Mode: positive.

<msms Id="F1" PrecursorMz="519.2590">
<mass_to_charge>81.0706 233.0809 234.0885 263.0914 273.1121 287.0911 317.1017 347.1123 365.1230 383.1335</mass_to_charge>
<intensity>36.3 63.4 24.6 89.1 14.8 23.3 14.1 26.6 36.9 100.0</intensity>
<ann>"C6H9+" "C13H13O4+" "C13H14O4+•" "C14H15O5+" "C16H17O4+" "C16H15O5+" "C17H17O6+" "C18H19O7+" "C18H21O8+" "C18H23O9+"</ann>
</msms>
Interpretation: Ion formula probably C28H39O9+. Energy setting: 27.5.

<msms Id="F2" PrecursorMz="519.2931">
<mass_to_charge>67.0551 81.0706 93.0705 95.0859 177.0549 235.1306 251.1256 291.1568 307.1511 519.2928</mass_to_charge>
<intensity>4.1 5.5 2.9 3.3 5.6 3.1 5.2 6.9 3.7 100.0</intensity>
<ann>"C5H7+" "C6H9+" "C7H9+" "C7H11+" "C10H9O3+" "C12H20NaO3+" "C12H20NaO4+" "C15H24NaO4+" "C15H24NaO5+" "precursor"</ann>
</msms>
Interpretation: Likely formula C27H44O8 ([M+Na]+, ion C27H44NaO8+). Energy setting: 27.5.

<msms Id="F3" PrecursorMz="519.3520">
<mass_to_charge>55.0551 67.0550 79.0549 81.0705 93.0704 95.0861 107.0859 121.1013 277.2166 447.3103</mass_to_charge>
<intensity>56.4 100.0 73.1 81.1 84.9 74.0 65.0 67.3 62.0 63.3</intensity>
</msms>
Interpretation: Fragments with one fitting formula: 121.1013 C9H13+, 107.0859 C8H11+, 95.0861 C7H11+, 93.0704 C7H9+, 81.0705 C6H9+, 79.0549 C6H7+. Energy setting: 27.5.

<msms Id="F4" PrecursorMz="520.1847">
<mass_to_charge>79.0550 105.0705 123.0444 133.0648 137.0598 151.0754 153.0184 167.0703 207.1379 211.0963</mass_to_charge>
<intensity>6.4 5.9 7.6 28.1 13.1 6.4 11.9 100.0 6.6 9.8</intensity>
<ann>"C6H7+" "C8H9+" "C7H7O2+" "C9H9O+" "C8H9O2+" "C9H11O2+" "C7H5O4+" "C9H11O3+" "C13H19O2+" "C11H15O4+"</ann>
</msms>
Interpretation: Ion formula probably C22H34NO11S+. Energy setting: 27.5.

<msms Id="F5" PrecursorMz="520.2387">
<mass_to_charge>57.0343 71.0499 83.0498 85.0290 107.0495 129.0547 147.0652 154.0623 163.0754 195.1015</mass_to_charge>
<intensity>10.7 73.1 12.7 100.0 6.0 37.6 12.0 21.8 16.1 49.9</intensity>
<ann>"C3H5O+" "C4H7O+" "C5H7O+" "C4H5O2+" "C7H7O+" "C6H9O3+" "C6H11O4+" "C8H10O3+•" "C10H11O2+" "C11H15O3+"</ann>
</msms>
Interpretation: [M+NH4]+ of C23H34O12; a weak lead is C=CCc1cc(OC)c(OC2OC(COC3OC(C)C(O)C(O)C3O)C(O)C(O)C2O)c(OC)c1 or something close to it. Likely class: Organooxygen compounds. Energy setting: 27.5.
Structure candidates for C23H34O12 [M+NH4]+, most likely first: C=CCc1cc(OC)c(OC2OC(COC3OC(C)C(O)C(O)C3O)C(O)C(O)C2O)c(OC)c1 (0.38); not listed (0.62)

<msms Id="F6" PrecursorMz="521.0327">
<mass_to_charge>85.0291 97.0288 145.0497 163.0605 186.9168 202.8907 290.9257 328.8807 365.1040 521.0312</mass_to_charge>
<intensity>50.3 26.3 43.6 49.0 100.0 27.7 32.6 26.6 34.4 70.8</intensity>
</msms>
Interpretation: Fragments with one fitting formula: 163.0605 C6H11O5+, 145.0497 C6H9O4+, 97.0288 C5H5O2+, 85.0291 C4H5O2+. Energy setting: 27.5.

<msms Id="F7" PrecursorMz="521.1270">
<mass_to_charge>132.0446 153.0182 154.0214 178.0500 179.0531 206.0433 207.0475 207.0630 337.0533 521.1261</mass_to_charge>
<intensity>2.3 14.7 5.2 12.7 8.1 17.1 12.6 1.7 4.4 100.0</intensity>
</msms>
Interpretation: Not annotated. Energy setting: 27.5.

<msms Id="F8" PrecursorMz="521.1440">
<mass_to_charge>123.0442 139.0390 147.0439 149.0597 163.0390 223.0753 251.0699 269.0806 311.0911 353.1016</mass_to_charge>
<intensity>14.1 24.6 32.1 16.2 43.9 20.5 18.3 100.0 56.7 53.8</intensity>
<ann>"C7H7O2+" "C7H7O3+" "C9H7O2+" "C9H9O2+" "C9H7O3+" "C15H11O2+" "C16H11O3+" "C16H13O4+" "C18H15O5+" "C20H17O6+"</ann>
</msms>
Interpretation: Likely formula C28H24O10 ([M+H]+, ion C28H25O10+). Energy setting: 27.5.

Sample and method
Organism listed for the study: Callistemon rigidus
Mass spectrometer: Q Exactive
Title: Reference metabolome of Callistemon rigidus, several tissues, redundant spectra removed
